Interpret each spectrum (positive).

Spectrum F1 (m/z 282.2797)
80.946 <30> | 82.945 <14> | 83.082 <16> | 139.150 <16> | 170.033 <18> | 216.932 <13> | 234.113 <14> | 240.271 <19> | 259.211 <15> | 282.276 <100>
Tentative composition C18H36NO+. Much of the strong signal is not assigned to this ion. Observed at 828 s.

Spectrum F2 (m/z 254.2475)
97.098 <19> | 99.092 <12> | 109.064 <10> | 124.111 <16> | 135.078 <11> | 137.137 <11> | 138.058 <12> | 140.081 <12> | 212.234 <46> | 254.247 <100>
Tentative composition C16H32NO+. A better scan would help confirm this. Much of the strong signal is not assigned to this ion. Observed at 828 s.

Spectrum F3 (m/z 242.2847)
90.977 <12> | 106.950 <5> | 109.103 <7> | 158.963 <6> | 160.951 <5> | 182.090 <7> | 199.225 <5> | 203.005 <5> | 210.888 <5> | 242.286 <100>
Tentative composition C16H36N+. Observed at 829 s.

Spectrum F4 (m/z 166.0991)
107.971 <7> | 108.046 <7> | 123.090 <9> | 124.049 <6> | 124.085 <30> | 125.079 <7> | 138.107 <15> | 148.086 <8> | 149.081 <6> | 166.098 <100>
Tentative composition C8H12N3O+. A better scan would help confirm this. Observed at 830 s.

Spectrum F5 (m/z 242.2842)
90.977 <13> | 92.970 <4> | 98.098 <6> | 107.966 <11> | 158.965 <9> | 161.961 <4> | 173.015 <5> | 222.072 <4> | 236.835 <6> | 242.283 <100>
Tentative composition C16H36N+. Observed at 833 s.

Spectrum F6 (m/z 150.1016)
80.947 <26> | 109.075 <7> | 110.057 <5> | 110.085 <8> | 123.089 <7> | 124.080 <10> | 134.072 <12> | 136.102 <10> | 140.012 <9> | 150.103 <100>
Tentative composition C8H12N3+. A better scan would help confirm this. Observed at 833 s.

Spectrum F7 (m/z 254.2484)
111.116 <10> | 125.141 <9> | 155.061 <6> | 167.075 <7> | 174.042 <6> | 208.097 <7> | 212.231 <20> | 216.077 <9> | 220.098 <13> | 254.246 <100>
Tentative composition C16H32NO+. A better scan would help confirm this. Observed at 834 s.

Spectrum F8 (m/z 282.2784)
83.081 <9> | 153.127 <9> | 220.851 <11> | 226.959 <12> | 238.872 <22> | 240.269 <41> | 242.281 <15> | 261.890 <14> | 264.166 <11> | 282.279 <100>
Tentative composition C18H36NO+. Observed at 835 s.

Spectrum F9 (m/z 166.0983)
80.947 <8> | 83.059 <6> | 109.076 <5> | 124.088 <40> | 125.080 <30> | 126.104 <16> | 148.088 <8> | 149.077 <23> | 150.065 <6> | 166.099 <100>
The ion is C8H12N3O+. A better scan would help confirm this. Observed at 837 s.

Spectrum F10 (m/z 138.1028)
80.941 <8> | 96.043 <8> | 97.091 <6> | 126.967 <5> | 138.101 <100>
Tentative composition C7H12N3+. Observed at 837 s.

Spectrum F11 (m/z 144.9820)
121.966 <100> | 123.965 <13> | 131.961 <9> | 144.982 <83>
Likely inorganic or metal-containing ion. Observed at 838 s.

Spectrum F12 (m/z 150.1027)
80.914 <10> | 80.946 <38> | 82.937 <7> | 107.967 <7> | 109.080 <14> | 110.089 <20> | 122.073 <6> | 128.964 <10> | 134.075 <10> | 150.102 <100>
Tentative composition C8H12N3+. A better scan would help confirm this. Observed at 838 s.

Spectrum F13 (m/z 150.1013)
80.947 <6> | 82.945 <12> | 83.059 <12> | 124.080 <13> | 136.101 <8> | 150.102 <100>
Tentative composition C8H12N3+. A better scan would help confirm this. Observed at 839 s.

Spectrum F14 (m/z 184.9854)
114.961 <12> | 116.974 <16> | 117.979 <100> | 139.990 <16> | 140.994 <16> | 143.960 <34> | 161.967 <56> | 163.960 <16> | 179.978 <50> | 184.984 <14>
Likely inorganic or metal-containing ion. Observed at 839 s.

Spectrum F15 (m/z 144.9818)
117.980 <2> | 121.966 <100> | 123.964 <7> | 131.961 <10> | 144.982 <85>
Likely inorganic or metal-containing ion. Observed at 840 s.

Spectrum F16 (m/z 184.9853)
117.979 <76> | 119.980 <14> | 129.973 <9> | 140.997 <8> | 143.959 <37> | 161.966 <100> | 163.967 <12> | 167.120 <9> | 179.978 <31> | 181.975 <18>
Likely inorganic or metal-containing ion. Observed at 841 s.

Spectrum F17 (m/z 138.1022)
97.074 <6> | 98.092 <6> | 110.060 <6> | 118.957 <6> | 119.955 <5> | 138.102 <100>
Tentative composition C7H12N3+. Observed at 841 s.

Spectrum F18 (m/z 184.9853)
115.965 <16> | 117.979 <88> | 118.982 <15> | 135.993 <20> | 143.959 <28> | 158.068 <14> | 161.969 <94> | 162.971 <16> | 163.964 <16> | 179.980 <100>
Likely inorganic or metal-containing ion. Observed at 841 s.

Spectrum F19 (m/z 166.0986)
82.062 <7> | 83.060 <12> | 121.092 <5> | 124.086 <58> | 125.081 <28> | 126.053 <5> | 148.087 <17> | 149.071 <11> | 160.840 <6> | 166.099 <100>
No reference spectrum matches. No confident formula. Precursor loses NH3 to 149.071, H2O to 148.087. Observed at 841 s.

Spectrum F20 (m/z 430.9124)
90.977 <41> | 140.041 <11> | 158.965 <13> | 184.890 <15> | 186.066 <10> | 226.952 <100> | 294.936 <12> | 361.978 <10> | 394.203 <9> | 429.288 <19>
Likely inorganic or metal-containing ion. A better scan would help confirm this. Observed at 842 s.

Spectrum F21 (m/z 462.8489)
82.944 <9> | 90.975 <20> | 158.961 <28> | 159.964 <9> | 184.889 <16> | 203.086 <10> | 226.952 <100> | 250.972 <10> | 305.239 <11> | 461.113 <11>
Likely inorganic or metal-containing ion. A better scan would help confirm this. Observed at 843 s.

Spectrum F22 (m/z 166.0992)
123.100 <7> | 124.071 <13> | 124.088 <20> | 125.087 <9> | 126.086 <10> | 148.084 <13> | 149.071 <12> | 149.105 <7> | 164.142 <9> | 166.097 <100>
The ion is C8H12N3O+. A better scan would help confirm this. Observed at 843 s.

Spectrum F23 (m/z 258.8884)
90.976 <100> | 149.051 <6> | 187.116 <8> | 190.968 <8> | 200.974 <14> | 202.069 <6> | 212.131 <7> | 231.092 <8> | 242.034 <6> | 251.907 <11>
Probably not a sample metabolite as such: salt cluster ion, CH5O4Cl2Na3K+. A better scan would help confirm this. Observed at 844 s.

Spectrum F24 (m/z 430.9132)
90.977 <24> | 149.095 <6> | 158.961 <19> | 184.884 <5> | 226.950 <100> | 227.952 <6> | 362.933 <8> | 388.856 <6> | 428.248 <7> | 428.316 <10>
Likely inorganic or metal-containing ion. Observed at 844 s.

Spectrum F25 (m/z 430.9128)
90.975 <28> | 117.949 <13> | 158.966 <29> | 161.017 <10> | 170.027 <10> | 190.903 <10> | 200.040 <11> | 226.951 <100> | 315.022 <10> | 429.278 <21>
Likely inorganic or metal-containing ion. A better scan would help confirm this. Observed at 845 s.

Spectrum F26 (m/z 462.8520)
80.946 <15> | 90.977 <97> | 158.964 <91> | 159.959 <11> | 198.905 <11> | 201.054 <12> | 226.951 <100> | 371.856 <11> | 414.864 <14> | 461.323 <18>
Likely inorganic or metal-containing ion. A better scan would help confirm this. Observed at 845 s.

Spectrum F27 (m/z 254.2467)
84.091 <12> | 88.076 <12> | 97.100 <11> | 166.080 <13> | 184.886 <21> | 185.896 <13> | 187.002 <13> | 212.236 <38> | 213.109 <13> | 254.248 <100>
Tentative composition C16H32NO+. A better scan would help confirm this. Observed at 846 s.

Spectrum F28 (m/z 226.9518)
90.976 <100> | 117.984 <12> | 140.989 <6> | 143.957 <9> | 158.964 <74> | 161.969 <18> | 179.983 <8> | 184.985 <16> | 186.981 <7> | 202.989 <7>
Likely inorganic or metal-containing ion. Observed at 847 s.

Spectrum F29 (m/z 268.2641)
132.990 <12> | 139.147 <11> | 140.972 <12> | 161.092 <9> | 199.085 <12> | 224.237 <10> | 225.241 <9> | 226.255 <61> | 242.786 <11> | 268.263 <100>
Tentative composition C17H34NO+. A better scan would help confirm this. Observed at 847 s.

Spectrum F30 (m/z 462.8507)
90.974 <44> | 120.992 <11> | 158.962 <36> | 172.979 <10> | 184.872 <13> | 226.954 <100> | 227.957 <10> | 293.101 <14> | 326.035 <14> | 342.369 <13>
Likely inorganic or metal-containing ion. A better scan would help confirm this. Observed at 847 s.

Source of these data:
Organism or sample type: Citrus sinensis
MS platform: maXis 4G
Preparation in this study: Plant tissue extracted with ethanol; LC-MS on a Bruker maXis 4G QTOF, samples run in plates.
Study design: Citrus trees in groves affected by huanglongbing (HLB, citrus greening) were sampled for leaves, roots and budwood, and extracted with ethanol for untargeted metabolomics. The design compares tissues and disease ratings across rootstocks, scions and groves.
Health: Non-Survivor
Material: Roots
Hlb disease rating: 1
Genotype: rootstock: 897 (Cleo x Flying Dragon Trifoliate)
Strain: Ruby Red
Dataset: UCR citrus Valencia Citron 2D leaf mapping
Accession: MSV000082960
